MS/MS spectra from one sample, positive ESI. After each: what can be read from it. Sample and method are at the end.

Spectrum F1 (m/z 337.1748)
strong (>30%): 164.070 [C9H10NO2+] 182.081 [C9H12NO3+]
medium (5-30%): 124.076 [C7H10NO+] 136.076 [C8H10NO+] 165.074 183.085
What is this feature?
Likely formula C17H24N2O5 ([M+H]+, ion C17H25N2O5+). A better scan would help confirm this. Eluted at 161 s.

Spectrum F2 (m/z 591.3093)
strong (>30%): 70.065 [C4H8N+] 72.081 [C4H10N+] 86.096 [C5H12N+] 120.081 [C8H10N+] 136.076 [C8H10NO+] 466.295 591.308 [C28H43N6O8+ precursor]
medium (5-30%): 84.045 [C4H6NO+] 84.082 [C5H10N+] 110.073 126.022 180.102 [C10H14NO2+] 187.108 [C8H15N2O3+] 208.064 233.132 [C18H17+] 331.210 378.202 [C19H28N3O5+] 467.300
Which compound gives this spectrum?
Ion formula probably C28H43N6O8+. This spectrum alone may not be enough to confirm it. Eluted at 162 s.

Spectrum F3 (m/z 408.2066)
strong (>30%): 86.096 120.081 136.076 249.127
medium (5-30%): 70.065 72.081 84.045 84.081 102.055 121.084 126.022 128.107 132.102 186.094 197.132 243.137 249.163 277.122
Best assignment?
Small ions: 120.081 C8H10N+, 102.055 C4H8NO2+, 86.096 C5H12N+, 84.081 C5H10N+, 84.045 C4H6NO+, 72.081 C4H10N+, 70.065 C4H8N+. Commonly read as 120.081 (phenylalanine immonium), 86.096 (leucine or isoleucine immonium), 70.065 (proline immonium), though other structures fit. Eluted at 161 s.

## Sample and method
Organism: Mus musculus
Instrument: Q-Exactive
Preparation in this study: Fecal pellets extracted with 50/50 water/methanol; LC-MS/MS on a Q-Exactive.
Dose: 4 weeks
Latitude and longitude as deposited: 32.84 N, 117.26 W
Material: feces
Setting: In chamber
Genotype: LDLR knockout
Treatment: intermittent hypoxia (IHH)
Extract: 50/50 water/methanol
Medium: high-fat diet
Cage: 10
Time: collection 6
Data set: Mouse Fecal Metabolites
